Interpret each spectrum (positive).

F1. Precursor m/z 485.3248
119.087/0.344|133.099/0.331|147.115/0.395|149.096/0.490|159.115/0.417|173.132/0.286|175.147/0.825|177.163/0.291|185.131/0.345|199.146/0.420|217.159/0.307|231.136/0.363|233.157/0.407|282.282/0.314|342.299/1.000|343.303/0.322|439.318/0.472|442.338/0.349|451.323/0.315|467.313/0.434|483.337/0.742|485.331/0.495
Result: Composition C30H45O5+; not identified further. Observed at 7.7 min.

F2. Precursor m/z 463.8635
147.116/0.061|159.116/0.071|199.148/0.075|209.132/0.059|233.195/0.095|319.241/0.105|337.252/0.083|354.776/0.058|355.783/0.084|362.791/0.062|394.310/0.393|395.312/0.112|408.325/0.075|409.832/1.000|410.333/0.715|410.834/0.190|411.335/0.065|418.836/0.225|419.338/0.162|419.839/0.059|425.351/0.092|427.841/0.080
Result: Losses from the precursor: 3 H2O to 409.832. Small ions: 159.116 C12H15+, 147.116 C11H15+. Observed at 7.2 min.

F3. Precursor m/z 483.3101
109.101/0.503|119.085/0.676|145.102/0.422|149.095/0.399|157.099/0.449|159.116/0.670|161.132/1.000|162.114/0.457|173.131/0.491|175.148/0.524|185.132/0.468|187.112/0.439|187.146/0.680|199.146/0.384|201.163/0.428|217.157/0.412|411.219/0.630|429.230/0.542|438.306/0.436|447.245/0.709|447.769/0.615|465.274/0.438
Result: Composition C30H43O5+; not identified further. Another ion of the same compound would help confirm this. Observed at 7.4 min.

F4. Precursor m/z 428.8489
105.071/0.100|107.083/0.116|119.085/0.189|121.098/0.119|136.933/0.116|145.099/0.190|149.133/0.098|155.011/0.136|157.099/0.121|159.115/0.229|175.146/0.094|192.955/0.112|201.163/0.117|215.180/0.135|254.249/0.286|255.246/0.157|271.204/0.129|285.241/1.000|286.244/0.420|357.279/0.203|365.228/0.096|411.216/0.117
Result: Small ions: 159.115 C12H15+, 119.085 C9H11+. Observed at 7.9 min.

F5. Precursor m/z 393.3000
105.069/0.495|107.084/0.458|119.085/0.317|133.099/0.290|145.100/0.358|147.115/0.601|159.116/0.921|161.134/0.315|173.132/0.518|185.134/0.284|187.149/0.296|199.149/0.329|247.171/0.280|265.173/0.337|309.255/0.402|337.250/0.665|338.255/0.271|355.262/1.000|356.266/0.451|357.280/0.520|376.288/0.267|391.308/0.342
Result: Composition C24H41O4+; not identified further. Observed at 7.4 min.

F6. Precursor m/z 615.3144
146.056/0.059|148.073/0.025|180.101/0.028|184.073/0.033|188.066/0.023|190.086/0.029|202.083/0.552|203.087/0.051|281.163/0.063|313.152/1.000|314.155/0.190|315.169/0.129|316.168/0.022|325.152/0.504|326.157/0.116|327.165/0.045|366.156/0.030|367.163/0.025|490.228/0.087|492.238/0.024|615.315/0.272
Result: Tentatively Urobilinogen, CCC1=C(C)C(Cc2[nH]c(Cc3[nH]c(CC4NC(=O)C(C)=C4CC)c(C)c3CCC(=O)O)c(CCC(=O)O)c2C)NC1=O (C33H44N4O6, [M+Na]+). Likely class: Tetrapyrroles and derivatives. Observed at 7.0 min.
Peak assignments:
  146.056 C4H8N3O3+
  202.083 C10H13NNaO2+
  490.228 C26H33N3NaO5+ (C7H11NO lost)
  615.315 C33H44N4NaO6+ precursor
Ranked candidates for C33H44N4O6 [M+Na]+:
  0.56 Urobilinogen, CCC1=C(C)C(Cc2[nH]c(Cc3[nH]c(CC4NC(=O)C(C)=C4CC)c(C)c3CCC(=O)O)c(CCC(=O)O)c2C)NC1=O
  0.16 CCC1=C(C)C(Cc2[nH]c(Cc3[nH]c(CC4NC(=O)C(CC)=C4C)c(C)c3CCC(=O)O)c(CCC(=O)O)c2C)NC1=O
  0.28 not listed

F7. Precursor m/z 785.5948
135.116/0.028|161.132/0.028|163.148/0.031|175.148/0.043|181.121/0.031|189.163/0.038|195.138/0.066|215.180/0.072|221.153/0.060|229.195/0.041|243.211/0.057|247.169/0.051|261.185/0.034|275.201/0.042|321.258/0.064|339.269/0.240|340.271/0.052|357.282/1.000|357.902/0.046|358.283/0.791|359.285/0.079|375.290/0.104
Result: Composition C48H81O8+; not identified further. Observed at 7.9 min.

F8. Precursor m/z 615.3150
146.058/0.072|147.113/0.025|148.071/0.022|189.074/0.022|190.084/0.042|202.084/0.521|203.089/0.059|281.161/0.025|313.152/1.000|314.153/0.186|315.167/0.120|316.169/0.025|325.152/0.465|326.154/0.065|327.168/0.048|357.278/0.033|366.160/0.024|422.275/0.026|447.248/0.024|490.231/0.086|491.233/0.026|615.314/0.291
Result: Tentatively Urobilinogen, CCC1=C(C)C(Cc2[nH]c(Cc3[nH]c(CC4NC(=O)C(C)=C4CC)c(C)c3CCC(=O)O)c(CCC(=O)O)c2C)NC1=O (C33H44N4O6, [M+Na]+). Likely class: Tetrapyrroles and derivatives. Observed at 7.0 min.
Peak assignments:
  146.058 C7H9NNaO+
  202.084 C10H13NNaO2+
  615.314 C33H44N4NaO6+ precursor
Ranked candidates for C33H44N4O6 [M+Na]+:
  0.56 Urobilinogen, CCC1=C(C)C(Cc2[nH]c(Cc3[nH]c(CC4NC(=O)C(C)=C4CC)c(C)c3CCC(=O)O)c(CCC(=O)O)c2C)NC1=O
  0.16 CCC1=C(C)C(Cc2[nH]c(Cc3[nH]c(CC4NC(=O)C(CC)=C4C)c(C)c3CCC(=O)O)c(CCC(=O)O)c2C)NC1=O
  0.28 not listed

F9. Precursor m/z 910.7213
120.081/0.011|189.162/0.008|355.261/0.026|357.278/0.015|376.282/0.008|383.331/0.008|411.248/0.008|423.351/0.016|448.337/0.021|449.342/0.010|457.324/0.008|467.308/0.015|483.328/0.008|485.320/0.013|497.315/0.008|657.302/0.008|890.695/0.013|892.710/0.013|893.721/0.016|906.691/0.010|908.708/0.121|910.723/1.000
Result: Losses from the precursor: H2O to 892.710. Small ions: 120.081 C8H10N+. Observed at 7.3 min.

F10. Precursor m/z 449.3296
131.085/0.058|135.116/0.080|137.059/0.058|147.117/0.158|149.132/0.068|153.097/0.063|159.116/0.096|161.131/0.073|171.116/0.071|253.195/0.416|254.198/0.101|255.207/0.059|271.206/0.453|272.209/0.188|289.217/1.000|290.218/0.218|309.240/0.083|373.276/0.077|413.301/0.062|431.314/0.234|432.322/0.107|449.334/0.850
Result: Small ions: 171.116 C13H15+, 159.116 C12H15+, 149.132 C11H17+, 147.117 C11H15+, 135.116 C10H15+, 131.085 C10H11+. Observed at 7.7 min.

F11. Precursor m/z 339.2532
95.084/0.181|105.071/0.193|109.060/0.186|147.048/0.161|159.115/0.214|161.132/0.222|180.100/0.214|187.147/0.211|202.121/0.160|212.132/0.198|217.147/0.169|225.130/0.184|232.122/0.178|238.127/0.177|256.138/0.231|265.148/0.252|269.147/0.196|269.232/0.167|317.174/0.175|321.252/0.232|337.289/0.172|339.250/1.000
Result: Ion formula probably C20H35O4+. Much of the strong signal is not assigned to this ion. Observed at 7.1 min.

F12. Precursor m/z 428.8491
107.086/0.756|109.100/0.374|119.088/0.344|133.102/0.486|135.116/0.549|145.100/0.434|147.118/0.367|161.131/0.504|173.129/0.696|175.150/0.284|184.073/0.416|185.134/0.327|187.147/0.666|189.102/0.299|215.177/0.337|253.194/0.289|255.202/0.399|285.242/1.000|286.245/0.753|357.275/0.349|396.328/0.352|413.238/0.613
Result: Small ions: 161.131 C12H17+, 145.100 C11H13+, 135.116 C10H15+, 109.100 C8H13+, 107.086 C8H11+. Observed at 7.8 min.

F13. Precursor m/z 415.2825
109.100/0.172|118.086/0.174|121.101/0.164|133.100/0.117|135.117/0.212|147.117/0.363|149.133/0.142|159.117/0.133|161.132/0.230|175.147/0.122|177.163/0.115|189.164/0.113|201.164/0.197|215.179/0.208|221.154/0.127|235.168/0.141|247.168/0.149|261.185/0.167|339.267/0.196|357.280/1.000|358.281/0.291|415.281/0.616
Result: Composition C24H40NaO4+; not identified further. Likely class: Steroids and steroid derivatives. Observed at 7.3 min.
Peak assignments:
  109.100 C8H13+
  121.101 C9H13+
  133.100 C10H13+
  135.117 C10H15+
  147.117 C11H15+
  159.117 C12H15+
  161.132 C12H17+
  175.147 C13H19+
  177.163 C13H21+
  189.164 C14H21+
  201.164 C15H21+
  215.179 C16H23+
  221.154 C14H21O2+ (C10H19NaO2 lost)
  235.168 C15H23O2+ (C9H17NaO2 lost)
  247.168 C16H23O2+ (C8H17NaO2 lost)
  261.185 C17H25O2+ (C7H15NaO2 lost)
  339.267 C24H35O+ (H5NaO3 lost)
  415.281 C24H40NaO4+ precursor

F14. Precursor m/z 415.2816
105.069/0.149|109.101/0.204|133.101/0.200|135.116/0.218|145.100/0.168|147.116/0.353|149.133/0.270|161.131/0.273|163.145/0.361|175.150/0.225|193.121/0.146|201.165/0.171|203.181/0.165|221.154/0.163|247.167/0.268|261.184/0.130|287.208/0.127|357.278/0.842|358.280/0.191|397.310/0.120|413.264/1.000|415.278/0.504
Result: Composition C24H40NaO4+; not identified further. Likely class: Steroids and steroid derivatives. Observed at 7.2 min.
Peak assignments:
  105.069 C8H9+
  109.101 C8H13+
  133.101 C10H13+
  135.116 C10H15+
  145.100 C11H13+
  147.116 C11H15+
  161.131 C12H17+
  193.121 C12H17O2+
  221.154 C14H21O2+ (C10H19NaO2 lost)
  261.184 C17H25O2+ (C7H15NaO2 lost)
  357.278 C24H37O2+ (H3NaO2 lost)
  415.278 C24H40NaO4+ precursor

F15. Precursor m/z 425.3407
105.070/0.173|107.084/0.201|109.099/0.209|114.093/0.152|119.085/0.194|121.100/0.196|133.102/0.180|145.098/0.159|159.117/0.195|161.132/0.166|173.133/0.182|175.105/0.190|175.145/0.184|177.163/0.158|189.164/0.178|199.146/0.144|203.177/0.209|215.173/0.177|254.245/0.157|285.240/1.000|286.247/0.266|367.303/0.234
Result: Ion formula probably C29H45O2+. A better scan would help confirm this. Much of the strong signal is not assigned to this ion. Observed at 7.8 min.

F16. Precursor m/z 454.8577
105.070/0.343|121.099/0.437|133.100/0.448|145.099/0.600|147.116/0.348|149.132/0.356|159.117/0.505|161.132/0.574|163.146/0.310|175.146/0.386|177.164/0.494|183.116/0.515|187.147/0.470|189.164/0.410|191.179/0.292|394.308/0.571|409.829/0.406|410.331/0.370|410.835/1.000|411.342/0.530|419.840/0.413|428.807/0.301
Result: Small ions: 161.132 C12H17+, 159.117 C12H15+, 149.132 C11H17+, 147.116 C11H15+, 133.100 C10H13+, 105.070 C8H9+. Observed at 7.3 min.

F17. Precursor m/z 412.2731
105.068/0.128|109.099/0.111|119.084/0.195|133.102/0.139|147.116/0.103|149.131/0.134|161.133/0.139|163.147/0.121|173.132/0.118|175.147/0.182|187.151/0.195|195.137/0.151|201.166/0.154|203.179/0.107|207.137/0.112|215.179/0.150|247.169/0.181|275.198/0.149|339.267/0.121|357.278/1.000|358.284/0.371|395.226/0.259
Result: Small ions: 173.132 C13H17+, 163.147 C12H19+, 161.133 C12H17+, 149.131 C11H17+, 147.116 C11H15+. Observed at 8.0 min.

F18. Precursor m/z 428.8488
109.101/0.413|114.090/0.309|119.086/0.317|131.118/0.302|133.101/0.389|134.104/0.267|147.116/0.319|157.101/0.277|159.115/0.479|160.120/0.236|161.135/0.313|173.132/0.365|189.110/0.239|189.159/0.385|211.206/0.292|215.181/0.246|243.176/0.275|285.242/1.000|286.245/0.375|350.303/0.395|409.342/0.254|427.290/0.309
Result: Small ions: 173.132 C13H17+, 159.115 C12H15+, 157.101 C12H13+, 147.116 C11H15+, 133.101 C10H13+, 131.118 C6H15N2O+, 119.086 C9H11+, 109.101 C8H13+. Observed at 7.7 min.

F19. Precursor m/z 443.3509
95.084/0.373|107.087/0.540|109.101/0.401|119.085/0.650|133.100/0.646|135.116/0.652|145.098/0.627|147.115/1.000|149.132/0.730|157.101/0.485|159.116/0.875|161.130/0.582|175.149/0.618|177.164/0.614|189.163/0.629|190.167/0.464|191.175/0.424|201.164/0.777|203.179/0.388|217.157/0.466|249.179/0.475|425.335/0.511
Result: Ion formula probably C29H47O3+. Observed at 7.8 min.

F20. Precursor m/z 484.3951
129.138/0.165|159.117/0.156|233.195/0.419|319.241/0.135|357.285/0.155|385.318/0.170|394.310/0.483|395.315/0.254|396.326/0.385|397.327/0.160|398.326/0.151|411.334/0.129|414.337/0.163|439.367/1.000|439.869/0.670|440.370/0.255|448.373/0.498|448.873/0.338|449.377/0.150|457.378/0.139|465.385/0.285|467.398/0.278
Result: Losses from the precursor: 2 H2O to 448.373. Small ions: 159.117 C12H15+, 129.138 C7H17N2+. Observed at 7.1 min.

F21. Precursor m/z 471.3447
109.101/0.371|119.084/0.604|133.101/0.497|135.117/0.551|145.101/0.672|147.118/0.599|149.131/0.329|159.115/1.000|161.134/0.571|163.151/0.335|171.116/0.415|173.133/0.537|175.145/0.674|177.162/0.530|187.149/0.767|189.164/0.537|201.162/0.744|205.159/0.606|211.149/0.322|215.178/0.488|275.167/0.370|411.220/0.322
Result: Small ions: 171.116 C13H15+, 149.131 C11H17+, 145.101 C11H13+, 135.117 C10H15+, 133.101 C10H13+, 109.101 C8H13+. Observed at 7.5 min.

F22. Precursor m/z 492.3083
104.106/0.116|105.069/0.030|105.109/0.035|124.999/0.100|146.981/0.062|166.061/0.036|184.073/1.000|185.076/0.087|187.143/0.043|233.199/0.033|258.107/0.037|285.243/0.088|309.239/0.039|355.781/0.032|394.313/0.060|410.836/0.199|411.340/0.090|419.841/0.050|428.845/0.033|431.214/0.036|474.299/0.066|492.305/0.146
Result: Tentatively the lipid LPC 16:2 (C24H46NO7P, [M+H]+). A better scan would help confirm this. Observed at 7.8 min.
Peak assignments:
  104.106 C5H14NO+
  124.999 C2H6O4P+
  184.073 C5H15NO4P+
  474.299 C24H45NO6P+ (H2O lost)
  492.305 C24H47NO7P+ precursor

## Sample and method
Species: Mus musculus
Mass spectrometer: maXis
Preparation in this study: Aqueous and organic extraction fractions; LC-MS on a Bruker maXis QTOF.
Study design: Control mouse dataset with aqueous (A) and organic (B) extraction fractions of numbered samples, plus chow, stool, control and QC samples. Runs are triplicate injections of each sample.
Extract: aqueous
Data set: Mouse dataset
